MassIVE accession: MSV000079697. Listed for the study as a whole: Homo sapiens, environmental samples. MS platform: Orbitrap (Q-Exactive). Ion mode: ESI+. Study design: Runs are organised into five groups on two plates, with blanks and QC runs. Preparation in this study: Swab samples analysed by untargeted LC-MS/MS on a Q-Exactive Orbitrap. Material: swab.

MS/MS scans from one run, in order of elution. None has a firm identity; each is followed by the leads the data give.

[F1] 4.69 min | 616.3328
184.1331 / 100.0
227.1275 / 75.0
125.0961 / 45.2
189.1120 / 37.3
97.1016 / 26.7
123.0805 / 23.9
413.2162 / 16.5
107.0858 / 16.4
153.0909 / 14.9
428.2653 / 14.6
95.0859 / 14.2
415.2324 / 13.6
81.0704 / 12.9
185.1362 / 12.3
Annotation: Candidate ion formulas, none certain: C30H50NO12+ (89% of fragment height). Assuming C30H50NO12+: main product ions: 428.2653 C22H38NO7+, 415.2324 C21H35O8+, 413.2162 C21H33O8+, 227.1275 C12H19O4+, 189.1120 C9H17O4+, 184.1331 C10H18NO2+, 153.0909 C9H13O2+, 107.0858 C8H11+, 97.1016 C7H13+, 95.0859 C7H11+, 81.0704 C6H9+. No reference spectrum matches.

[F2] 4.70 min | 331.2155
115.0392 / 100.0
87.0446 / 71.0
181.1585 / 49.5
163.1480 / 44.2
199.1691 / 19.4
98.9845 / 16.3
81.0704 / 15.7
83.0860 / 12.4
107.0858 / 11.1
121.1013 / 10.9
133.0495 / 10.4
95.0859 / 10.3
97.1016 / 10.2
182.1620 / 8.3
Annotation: Fragments with one fitting formula: 163.1480 C12H19+, 121.1013 C9H13+, 115.0392 C5H7O3+, 107.0858 C8H11+, 97.1016 C7H13+, 95.0859 C7H11+, 87.0446 C4H7O2+, 83.0860 C6H11+, 81.0704 C6H9+. No confident formula. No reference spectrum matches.

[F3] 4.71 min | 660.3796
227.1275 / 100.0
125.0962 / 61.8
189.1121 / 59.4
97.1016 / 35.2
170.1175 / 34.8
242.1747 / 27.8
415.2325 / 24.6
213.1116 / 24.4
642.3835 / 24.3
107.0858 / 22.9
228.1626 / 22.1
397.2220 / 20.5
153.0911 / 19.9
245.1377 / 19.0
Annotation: Fragments with one fitting formula: 170.1175 C9H16NO2+, 107.0858 C8H11+, 97.1016 C7H13+. No confident formula. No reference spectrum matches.

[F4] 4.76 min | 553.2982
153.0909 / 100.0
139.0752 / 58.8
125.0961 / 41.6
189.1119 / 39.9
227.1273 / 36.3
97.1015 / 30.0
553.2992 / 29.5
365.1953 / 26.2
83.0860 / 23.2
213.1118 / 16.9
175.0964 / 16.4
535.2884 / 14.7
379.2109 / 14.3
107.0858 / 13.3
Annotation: Neutral losses: H2O to 535.2884. Candidate ion formulas, none certain: C29H45O10+ (97% of fragment height); C27H46NaO10+ (97% of fragment height). Assuming C29H45O10+: fragment formulas: 535.2884 C29H43O9+, 379.2109 C21H31O6+, 365.1953 C20H29O6+, 227.1273 C12H19O4+, 213.1118 C11H17O4+, 189.1119 C9H17O4+, 175.0964 C8H15O4+, 153.0909 C9H13O2+, 139.0752 C8H11O2+, 107.0858 C8H11+, 97.1015 C7H13+, 83.0860 C6H11+. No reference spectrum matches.

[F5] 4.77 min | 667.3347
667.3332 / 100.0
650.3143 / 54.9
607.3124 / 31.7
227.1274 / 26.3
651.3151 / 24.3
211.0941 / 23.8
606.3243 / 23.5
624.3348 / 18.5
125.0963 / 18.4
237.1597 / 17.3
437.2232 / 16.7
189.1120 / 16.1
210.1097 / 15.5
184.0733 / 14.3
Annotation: No confident formula. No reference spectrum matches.

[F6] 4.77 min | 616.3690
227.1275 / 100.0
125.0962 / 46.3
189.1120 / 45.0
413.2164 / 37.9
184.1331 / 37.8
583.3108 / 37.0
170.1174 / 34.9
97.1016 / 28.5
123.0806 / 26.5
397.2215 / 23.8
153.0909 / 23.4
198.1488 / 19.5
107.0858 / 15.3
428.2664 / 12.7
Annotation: Tentative composition C31H54NO11+.
Peak assignments: m/z 97.1016 C7H13+ | m/z 107.0858 C8H11+ | m/z 153.0909 C9H13O2+ | m/z 170.1174 C9H16NO2+ | m/z 184.1331 C10H18NO2+ | m/z 189.1120 C9H17O4+ | m/z 198.1488 C11H20NO2+ | m/z 227.1275 C12H19O4+ | m/z 397.2215 C21H33O7+ | m/z 413.2164 C21H33O8+

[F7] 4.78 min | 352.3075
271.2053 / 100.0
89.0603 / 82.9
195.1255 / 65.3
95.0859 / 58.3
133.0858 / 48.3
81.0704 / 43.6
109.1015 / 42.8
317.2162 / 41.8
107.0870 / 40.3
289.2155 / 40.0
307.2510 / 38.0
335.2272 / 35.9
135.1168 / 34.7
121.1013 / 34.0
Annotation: Neutral losses: C2H7N to 307.2510. Fragments with one fitting formula: 135.1168 C10H15+, 133.0858 C6H13O3+, 121.1013 C9H13+, 109.1015 C8H13+, 95.0859 C7H11+, 89.0603 C4H9O2+, 81.0704 C6H9+. Commonly read as 133.0858 (polyethylene glycol unit), 89.0603 (polyethylene glycol unit), though other structures fit. No confident formula. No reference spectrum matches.

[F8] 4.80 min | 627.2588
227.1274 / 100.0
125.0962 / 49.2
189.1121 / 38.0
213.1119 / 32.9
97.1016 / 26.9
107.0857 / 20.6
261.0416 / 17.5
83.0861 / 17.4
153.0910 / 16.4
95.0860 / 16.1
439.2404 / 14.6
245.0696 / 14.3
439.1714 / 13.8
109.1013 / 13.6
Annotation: Fragments with one fitting formula: 109.1013 C8H13+, 107.0857 C8H11+, 97.1016 C7H13+, 95.0860 C7H11+, 83.0861 C6H11+. No confident formula. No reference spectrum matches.

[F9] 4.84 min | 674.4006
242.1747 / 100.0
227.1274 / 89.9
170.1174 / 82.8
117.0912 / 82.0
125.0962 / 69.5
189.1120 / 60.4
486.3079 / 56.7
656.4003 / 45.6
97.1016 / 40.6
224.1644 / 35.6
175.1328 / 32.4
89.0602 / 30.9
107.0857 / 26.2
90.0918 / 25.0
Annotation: Fragments with one fitting formula: 117.0912 C6H13O2+, 107.0857 C8H11+, 97.1016 C7H13+, 90.0918 C4H12NO+, 89.0602 C4H9O2+. Commonly read as 89.0602 (polyethylene glycol unit), though other structures fit. Candidate ion formulas, none certain: C34H61NO10P+ (91% of fragment height); C36H56N3O9+ (91% of fragment height). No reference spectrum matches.

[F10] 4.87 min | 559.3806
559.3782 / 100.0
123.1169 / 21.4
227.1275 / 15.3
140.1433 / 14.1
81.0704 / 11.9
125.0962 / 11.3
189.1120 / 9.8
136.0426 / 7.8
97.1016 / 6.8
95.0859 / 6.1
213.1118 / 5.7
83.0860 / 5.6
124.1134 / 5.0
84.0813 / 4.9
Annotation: Fragments with one fitting formula: 140.1433 C9H18N+, 123.1169 C9H15+, 97.1016 C7H13+, 95.0859 C7H11+, 84.0813 C5H10N+, 83.0860 C6H11+, 81.0704 C6H9+. Commonly read as 84.0813 (lysine or pipecolate immonium), though other structures fit. No confident formula. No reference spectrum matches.

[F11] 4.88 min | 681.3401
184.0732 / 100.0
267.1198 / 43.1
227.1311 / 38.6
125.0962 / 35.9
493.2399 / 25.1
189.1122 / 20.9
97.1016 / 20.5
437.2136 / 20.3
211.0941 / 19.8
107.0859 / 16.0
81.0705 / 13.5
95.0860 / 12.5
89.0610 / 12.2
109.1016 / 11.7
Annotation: Fragments with one fitting formula: 109.1016 C8H13+, 107.0859 C8H11+, 97.1016 C7H13+, 95.0860 C7H11+, 81.0705 C6H9+. No confident formula. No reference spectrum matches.

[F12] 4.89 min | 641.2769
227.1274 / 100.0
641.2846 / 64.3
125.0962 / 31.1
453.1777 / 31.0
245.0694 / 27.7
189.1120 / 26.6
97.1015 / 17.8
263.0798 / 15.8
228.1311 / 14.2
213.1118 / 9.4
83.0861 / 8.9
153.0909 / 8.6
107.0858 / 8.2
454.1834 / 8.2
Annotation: Fragments with one fitting formula: 107.0858 C8H11+, 97.1015 C7H13+, 83.0861 C6H11+. No confident formula. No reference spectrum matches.

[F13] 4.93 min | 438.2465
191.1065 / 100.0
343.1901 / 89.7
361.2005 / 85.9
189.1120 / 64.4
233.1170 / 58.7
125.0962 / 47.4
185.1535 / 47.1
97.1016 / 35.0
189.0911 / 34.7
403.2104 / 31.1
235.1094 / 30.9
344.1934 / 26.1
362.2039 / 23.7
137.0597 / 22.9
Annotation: Neutral losses: H2O + NH3 to 403.2104. Fragments with one fitting formula: 97.1016 C7H13+. No confident formula. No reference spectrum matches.

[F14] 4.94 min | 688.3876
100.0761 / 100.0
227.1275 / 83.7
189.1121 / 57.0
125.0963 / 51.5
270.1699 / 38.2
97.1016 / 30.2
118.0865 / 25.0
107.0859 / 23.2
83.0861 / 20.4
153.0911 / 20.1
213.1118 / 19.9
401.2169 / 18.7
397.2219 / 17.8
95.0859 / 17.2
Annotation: Fragments with one fitting formula: 118.0865 C5H12NO2+, 107.0859 C8H11+, 100.0761 C5H10NO+, 97.1016 C7H13+, 95.0859 C7H11+, 83.0861 C6H11+. Candidate ion formulas, none certain: C34H58NO13+ (96% of fragment height). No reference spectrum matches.

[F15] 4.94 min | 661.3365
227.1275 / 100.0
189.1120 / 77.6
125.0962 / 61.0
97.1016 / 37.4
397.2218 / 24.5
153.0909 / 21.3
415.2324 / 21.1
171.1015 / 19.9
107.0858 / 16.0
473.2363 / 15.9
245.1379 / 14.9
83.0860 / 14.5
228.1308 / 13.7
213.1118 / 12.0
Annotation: Candidate ion formulas, none certain: C39H49O9+ (92% of fragment height). If right, neutral C39H48O9, [M+H]+. Assuming C39H49O9+: assigned ions: 415.2324 C21H35O8+, 397.2218 C21H33O7+, 245.1379 C12H21O5+, 227.1275 C12H19O4+, 213.1118 C11H17O4+, 189.1120 C9H17O4+, 171.1015 C9H15O3+, 153.0909 C9H13O2+, 107.0858 C8H11+, 97.1016 C7H13+, 83.0860 C6H11+. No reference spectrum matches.

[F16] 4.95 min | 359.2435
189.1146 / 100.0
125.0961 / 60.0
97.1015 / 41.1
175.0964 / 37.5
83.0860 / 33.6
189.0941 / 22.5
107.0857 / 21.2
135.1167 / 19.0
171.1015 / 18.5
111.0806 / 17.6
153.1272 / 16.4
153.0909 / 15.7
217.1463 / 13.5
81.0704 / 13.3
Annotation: C19H35O6+; most likely C19H34O6 as [M+H]+. No structure assigned.
Peak assignments: m/z 81.0704 C6H9+ | m/z 83.0860 C6H11+ | m/z 97.1015 C7H13+ | m/z 107.0857 C8H11+ | m/z 111.0806 C7H11O+ | m/z 135.1167 C10H15+ | m/z 153.0909 C9H13O2+ | m/z 153.1272 C10H17O+ | m/z 171.1015 C9H15O3+ (C10H20O3 lost) | m/z 175.0964 C8H15O4+ (C11H20O2 lost)

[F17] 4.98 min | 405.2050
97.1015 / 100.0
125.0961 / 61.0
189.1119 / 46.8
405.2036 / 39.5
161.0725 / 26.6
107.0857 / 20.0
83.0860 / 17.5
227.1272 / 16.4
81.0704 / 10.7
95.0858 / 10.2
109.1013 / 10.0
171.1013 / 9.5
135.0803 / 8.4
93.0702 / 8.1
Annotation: Candidate ion formulas, none certain: C26H29O4+ (87% of fragment height); C18H33N2O6S+ (87% of fragment height). Assuming C26H29O4+: main product ions: 227.1272 C12H19O4+, 189.1119 C9H17O4+, 171.1013 C9H15O3+, 135.0803 C9H11O+, 109.1013 C8H13+, 107.0857 C8H11+, 97.1015 C7H13+, 95.0858 C7H11+, 93.0702 C7H9+, 83.0860 C6H11+, 81.0704 C6H9+. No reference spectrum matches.

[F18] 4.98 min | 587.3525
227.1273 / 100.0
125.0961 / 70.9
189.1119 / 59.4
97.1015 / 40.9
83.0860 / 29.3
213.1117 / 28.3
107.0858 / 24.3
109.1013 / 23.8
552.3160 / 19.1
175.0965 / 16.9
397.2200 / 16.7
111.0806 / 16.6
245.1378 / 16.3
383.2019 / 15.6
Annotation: Neutral losses: H2O + NH3 to 552.3160. Fragments with one fitting formula: 111.0806 C7H11O+, 109.1013 C8H13+, 107.0858 C8H11+, 97.1015 C7H13+, 83.0860 C6H11+. Candidate ion formulas, none certain: C29H51N2O10+ (92% of fragment height). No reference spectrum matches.

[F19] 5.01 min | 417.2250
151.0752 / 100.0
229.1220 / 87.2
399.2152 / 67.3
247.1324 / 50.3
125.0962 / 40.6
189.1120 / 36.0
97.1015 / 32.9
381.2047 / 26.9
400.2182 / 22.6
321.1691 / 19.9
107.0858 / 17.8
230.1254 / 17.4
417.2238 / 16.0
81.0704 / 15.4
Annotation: Tentative composition C22H34NaO6+.
Peak assignments: m/z 81.0704 C6H9+ | m/z 97.1015 C7H13+ | m/z 107.0858 C8H11+ | m/z 151.0752 C9H11O2+ | m/z 189.1120 C9H17O4+ | m/z 229.1220 C15H17O2+ (C7H17NaO4 lost) | m/z 247.1324 C15H19O3+ (C7H15NaO3 lost) | m/z 321.1691 C18H25O5+ (C4H9NaO lost) | m/z 399.2152 C22H32NaO5+ (H2O lost) | m/z 417.2238 precursor

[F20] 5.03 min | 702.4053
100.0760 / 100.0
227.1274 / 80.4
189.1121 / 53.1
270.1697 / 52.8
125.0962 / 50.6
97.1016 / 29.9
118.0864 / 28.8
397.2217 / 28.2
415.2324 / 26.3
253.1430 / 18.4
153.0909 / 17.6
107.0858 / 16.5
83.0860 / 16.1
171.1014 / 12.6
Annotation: Candidate ion formulas, none certain: C35H60NO13+ (97% of fragment height). Assuming C35H60NO13+: peaks explained: 415.2324 C21H35O8+, 397.2217 C21H33O7+, 270.1697 C14H24NO4+, 253.1430 C14H21O4+, 227.1274 C12H19O4+, 189.1121 C9H17O4+, 171.1014 C9H15O3+, 153.0909 C9H13O2+, 107.0858 C8H11+, 97.1016 C7H13+, 83.0860 C6H11+. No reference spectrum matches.

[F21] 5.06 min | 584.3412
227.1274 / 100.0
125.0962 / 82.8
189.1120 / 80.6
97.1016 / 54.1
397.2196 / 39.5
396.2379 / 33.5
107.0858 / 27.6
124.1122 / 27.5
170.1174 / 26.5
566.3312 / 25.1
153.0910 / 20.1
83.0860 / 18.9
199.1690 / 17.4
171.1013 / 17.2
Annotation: Neutral losses: H2O to 566.3312. Candidate ion formulas, none certain: C30H50NO10+ (91% of fragment height). Assuming C30H50NO10+: fragments: 566.3312 C30H48NO9+, 396.2379 C21H34NO6+, 227.1274 C12H19O4+, 199.1690 C12H23O2+, 189.1120 C9H17O4+, 171.1013 C9H15O3+, 170.1174 C9H16NO2+, 153.0910 C9H13O2+, 124.1122 C8H14N+, 107.0858 C8H11+, 97.1016 C7H13+, 83.0860 C6H11+. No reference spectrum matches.

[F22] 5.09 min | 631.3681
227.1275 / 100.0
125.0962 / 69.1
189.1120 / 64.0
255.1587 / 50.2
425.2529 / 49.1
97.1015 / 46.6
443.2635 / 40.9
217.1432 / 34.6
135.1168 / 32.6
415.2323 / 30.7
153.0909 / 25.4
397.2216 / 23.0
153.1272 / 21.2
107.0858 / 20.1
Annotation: Tentative composition C32H55O12+.
Peak assignments: m/z 97.1015 C7H13+ | m/z 107.0858 C8H11+ | m/z 135.1168 C10H15+ | m/z 153.0909 C9H13O2+ | m/z 153.1272 C10H17O+ | m/z 189.1120 C9H17O4+ | m/z 217.1432 C11H21O4+ | m/z 227.1275 C12H19O4+ | m/z 255.1587 C14H23O4+ | m/z 397.2216 C21H33O7+ | m/z 415.2323 C21H35O8+ | m/z 425.2529 C23H37O7+ | m/z 443.2635 C23H39O8+ (C9H16O4 lost)

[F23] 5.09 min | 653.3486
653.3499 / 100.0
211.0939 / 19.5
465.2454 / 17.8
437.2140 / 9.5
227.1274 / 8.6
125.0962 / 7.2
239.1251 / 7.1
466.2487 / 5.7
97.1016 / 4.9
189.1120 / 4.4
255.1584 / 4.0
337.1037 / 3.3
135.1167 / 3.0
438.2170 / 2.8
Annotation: C32H54NaO12+; most likely C32H54O12 as [M+Na]+. No structure assigned.
Peak assignments: m/z 97.1016 C7H13+ | m/z 135.1167 C10H15+ | m/z 189.1120 C9H17O4+ | m/z 211.0939 C9H16NaO4+ | m/z 227.1274 C12H19O4+ | m/z 239.1251 C11H20NaO4+ | m/z 255.1584 C14H23O4+ | m/z 437.2140 C21H34NaO8+ | m/z 465.2454 C23H38NaO8+ (C9H16O4 lost) | m/z 653.3499 precursor

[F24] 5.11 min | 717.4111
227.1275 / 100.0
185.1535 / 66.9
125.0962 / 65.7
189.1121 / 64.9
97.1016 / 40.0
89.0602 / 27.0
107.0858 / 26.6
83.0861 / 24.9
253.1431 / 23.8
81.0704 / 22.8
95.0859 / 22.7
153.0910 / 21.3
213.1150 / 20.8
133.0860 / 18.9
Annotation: Fragments with one fitting formula: 133.0860 C6H13O3+, 107.0858 C8H11+, 97.1016 C7H13+, 95.0859 C7H11+, 89.0602 C4H9O2+, 83.0861 C6H11+, 81.0704 C6H9+. Commonly read as 133.0860 (polyethylene glycol unit), 89.0602 (polyethylene glycol unit), though other structures fit. No confident formula. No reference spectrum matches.

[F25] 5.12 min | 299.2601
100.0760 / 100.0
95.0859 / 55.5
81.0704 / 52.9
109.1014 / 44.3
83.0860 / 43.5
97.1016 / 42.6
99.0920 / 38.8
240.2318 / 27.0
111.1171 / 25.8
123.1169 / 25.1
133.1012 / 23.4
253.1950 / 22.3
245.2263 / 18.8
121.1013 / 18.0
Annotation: Fragments with one fitting formula: 123.1169 C9H15+, 111.1171 C8H15+, 109.1014 C8H13+, 99.0920 C5H11N2+, 97.1016 C7H13+, 95.0859 C7H11+, 83.0860 C6H11+, 81.0704 C6H9+. No confident formula. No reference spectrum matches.

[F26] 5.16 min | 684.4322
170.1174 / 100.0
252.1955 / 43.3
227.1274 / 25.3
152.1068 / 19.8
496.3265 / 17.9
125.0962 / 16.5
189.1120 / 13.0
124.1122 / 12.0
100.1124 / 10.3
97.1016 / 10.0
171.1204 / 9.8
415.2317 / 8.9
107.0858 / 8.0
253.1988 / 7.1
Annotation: Candidate ion formulas, none certain: C36H62NO11+ (92% of fragment height). Assuming C36H62NO11+: fragment formulas: 496.3265 C27H46NO7+, 415.2317 C21H35O8+, 252.1955 C15H26NO2+, 227.1274 C12H19O4+, 189.1120 C9H17O4+, 170.1174 C9H16NO2+, 152.1068 C9H14NO+, 124.1122 C8H14N+, 107.0858 C8H11+, 100.1124 C6H14N+, 97.1016 C7H13+. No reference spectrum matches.

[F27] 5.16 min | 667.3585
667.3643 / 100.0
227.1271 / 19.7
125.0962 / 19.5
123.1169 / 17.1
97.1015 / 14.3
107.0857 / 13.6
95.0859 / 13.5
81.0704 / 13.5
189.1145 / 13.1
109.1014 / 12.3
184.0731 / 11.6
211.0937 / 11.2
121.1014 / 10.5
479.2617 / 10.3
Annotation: Fragments with one fitting formula: 123.1169 C9H15+, 121.1014 C9H13+, 109.1014 C8H13+, 107.0857 C8H11+, 97.1015 C7H13+, 95.0859 C7H11+, 81.0704 C6H9+. No confident formula. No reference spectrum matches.

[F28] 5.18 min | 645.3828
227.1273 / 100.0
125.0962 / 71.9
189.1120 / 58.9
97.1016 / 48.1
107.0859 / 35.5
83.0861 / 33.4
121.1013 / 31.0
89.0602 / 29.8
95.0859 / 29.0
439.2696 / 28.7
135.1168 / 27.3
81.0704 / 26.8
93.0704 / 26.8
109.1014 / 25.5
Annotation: Tentative composition C33H57O12+.
Peak assignments: m/z 81.0704 C6H9+ | m/z 83.0861 C6H11+ | m/z 89.0602 C4H9O2+ | m/z 93.0704 C7H9+ | m/z 95.0859 C7H11+ | m/z 97.1016 C7H13+ | m/z 107.0859 C8H11+ | m/z 109.1014 C8H13+ | m/z 121.1013 C9H13+ | m/z 135.1168 C10H15+ | m/z 189.1120 C9H17O4+ | m/z 227.1273 C12H19O4+ | m/z 439.2696 C24H39O7+

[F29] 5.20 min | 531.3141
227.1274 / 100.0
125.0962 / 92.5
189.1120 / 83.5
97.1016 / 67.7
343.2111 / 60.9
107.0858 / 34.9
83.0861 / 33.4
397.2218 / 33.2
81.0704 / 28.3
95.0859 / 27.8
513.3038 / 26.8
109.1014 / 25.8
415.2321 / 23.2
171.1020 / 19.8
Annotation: Tentative composition C27H47O10+.
Peak assignments: m/z 81.0704 C6H9+ | m/z 83.0861 C6H11+ | m/z 95.0859 C7H11+ | m/z 97.1016 C7H13+ | m/z 107.0858 C8H11+ | m/z 109.1014 C8H13+ | m/z 171.1020 C9H15O3+ | m/z 189.1120 C9H17O4+ | m/z 227.1274 C12H19O4+ | m/z 343.2111 C18H31O6+ (C9H16O4 lost) | m/z 397.2218 C21H33O7+ (C6H14O3 lost) | m/z 415.2321 C21H35O8+ (C6H12O2 lost)
